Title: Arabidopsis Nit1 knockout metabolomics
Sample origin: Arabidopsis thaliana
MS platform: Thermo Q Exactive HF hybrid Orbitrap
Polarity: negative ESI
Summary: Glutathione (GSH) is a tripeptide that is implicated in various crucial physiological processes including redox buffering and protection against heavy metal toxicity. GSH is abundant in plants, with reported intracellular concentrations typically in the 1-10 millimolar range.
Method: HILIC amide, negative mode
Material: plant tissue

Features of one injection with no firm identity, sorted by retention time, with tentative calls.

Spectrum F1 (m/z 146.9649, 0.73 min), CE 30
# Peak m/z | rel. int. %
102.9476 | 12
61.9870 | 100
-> Likely inorganic or metal-containing ion. A better scan would help confirm this.

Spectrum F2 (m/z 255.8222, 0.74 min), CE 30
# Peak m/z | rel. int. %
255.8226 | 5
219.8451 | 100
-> Likely inorganic or metal-containing ion. A better scan would help confirm this.

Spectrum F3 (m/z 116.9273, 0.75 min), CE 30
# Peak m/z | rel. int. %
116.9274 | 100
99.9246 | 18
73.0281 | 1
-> Likely inorganic or metal-containing ion.

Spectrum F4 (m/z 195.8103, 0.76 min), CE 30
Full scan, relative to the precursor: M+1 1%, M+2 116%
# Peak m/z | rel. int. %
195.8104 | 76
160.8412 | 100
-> Likely inorganic or metal-containing ion.

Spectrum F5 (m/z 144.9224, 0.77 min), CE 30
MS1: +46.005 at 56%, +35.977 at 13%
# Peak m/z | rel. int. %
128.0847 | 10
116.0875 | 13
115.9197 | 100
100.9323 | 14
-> Likely inorganic or metal-containing ion.

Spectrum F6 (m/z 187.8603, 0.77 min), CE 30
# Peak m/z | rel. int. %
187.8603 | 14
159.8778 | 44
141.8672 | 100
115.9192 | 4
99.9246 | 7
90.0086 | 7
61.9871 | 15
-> Likely inorganic or metal-containing ion.

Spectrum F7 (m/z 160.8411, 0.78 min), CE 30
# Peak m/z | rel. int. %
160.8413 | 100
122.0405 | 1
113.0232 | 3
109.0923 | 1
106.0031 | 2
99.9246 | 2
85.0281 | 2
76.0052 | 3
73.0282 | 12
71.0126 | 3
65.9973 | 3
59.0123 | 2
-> Likely inorganic or metal-containing ion. A better scan would help confirm this. The spectrum may be mixed.

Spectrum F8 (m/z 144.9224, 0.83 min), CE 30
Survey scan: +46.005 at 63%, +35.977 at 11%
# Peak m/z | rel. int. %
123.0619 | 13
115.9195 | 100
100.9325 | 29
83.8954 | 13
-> Likely inorganic or metal-containing ion.

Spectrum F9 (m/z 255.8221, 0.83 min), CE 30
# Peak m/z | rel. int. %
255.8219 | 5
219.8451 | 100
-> Likely inorganic or metal-containing ion. A better scan would help confirm this.

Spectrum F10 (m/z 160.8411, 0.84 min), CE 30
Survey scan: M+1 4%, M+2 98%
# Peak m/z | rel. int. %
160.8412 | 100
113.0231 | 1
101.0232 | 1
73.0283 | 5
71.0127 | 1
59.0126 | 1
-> Likely inorganic or metal-containing ion. A better scan would help confirm this.

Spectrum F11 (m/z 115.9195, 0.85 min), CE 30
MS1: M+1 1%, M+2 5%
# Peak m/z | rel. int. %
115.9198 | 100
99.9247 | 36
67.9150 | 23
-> Likely inorganic or metal-containing ion. A better scan would help confirm this.

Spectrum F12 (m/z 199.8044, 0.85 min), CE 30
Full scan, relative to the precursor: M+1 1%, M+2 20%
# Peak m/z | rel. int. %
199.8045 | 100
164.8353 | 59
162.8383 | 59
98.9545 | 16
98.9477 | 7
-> Likely inorganic or metal-containing ion. A better scan would help confirm this.

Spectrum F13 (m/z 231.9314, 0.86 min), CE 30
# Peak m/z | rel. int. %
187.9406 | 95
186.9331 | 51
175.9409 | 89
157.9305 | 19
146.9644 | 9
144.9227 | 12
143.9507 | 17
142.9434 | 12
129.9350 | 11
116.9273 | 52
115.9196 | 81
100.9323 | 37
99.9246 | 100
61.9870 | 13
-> Likely inorganic or metal-containing ion.

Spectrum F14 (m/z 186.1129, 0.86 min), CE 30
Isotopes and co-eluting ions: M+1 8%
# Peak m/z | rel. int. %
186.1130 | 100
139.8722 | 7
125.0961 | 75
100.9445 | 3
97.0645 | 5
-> Tentatively 9-amino-9-oxononanoic acid, NC(=O)CCCCCCCC(=O)O (C9H17NO3, [M-H]-).
Annotated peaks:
  m/z 97.0645 C6H9O- (loss of C3H7NO2)
  m/z 125.0961 C8H13O- (loss of CH3NO2)
  m/z 186.1130 C9H16NO3- (precursor)
Structure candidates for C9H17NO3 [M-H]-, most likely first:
  9-amino-9-oxononanoic acid, NC(=O)CCCCCCCC(=O)O: 59%
  3-(2-amino-2-oxoethyl)-5-methylhexanoic acid, CC(C)CC(CC(N)=O)CC(=O)O: 4%
  other: 37%

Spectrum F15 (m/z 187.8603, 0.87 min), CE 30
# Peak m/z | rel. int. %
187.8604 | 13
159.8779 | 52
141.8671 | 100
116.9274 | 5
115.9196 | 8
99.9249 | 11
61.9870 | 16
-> Likely inorganic or metal-containing ion.

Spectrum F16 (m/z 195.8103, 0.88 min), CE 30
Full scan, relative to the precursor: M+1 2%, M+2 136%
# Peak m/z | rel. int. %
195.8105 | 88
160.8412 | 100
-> Likely inorganic or metal-containing ion.

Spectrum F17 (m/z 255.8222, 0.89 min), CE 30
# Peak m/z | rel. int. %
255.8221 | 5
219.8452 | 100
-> Likely inorganic or metal-containing ion. A better scan would help confirm this.

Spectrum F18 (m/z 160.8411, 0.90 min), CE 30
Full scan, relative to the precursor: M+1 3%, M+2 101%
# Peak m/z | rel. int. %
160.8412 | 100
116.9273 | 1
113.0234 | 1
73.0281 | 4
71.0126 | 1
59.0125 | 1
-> No confident match or formula.

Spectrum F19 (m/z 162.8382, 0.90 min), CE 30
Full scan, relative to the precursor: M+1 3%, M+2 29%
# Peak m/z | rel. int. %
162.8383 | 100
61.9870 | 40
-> Likely inorganic or metal-containing ion. A better scan would help confirm this.

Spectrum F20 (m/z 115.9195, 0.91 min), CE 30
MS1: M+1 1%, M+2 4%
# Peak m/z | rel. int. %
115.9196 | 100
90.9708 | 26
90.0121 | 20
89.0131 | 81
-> Likely inorganic or metal-containing ion. A better scan would help confirm this.

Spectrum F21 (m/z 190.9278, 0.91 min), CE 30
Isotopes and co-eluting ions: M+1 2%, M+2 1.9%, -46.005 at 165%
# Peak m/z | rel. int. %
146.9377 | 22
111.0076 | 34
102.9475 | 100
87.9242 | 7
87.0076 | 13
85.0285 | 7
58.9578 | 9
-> Likely inorganic or metal-containing ion.

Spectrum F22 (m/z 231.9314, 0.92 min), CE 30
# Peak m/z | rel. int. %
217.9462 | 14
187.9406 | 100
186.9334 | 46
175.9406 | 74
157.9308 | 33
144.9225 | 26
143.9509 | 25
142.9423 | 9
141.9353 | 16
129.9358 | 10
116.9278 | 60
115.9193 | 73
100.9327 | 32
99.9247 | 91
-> Likely inorganic or metal-containing ion.

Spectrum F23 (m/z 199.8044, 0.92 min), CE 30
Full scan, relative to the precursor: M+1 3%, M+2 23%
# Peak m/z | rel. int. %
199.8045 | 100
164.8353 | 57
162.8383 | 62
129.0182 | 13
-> Likely inorganic or metal-containing ion. A better scan would help confirm this.

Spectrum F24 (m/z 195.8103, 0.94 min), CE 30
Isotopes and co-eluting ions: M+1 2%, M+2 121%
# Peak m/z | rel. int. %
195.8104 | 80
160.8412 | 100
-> Likely inorganic or metal-containing ion.

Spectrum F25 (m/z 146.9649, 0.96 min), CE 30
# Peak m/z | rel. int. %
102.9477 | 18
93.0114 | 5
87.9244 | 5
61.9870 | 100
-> Likely inorganic or metal-containing ion. A better scan would help confirm this.

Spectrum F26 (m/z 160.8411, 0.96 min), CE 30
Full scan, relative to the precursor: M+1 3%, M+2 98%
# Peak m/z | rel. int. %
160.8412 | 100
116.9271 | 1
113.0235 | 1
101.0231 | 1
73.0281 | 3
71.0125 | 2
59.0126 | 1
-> Likely inorganic or metal-containing ion. A better scan would help confirm this.

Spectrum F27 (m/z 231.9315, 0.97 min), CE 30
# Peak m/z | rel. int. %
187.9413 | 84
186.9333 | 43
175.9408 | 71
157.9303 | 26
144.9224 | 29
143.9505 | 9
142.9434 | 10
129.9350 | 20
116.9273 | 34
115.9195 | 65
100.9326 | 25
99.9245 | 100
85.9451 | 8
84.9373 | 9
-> Likely inorganic or metal-containing ion.

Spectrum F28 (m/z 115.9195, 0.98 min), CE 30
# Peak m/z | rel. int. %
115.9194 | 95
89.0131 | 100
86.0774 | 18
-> Likely inorganic or metal-containing ion. A better scan would help confirm this.

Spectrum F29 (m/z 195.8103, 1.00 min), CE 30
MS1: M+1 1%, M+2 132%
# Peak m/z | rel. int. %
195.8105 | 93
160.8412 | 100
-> Likely inorganic or metal-containing ion. A better scan would help confirm this.
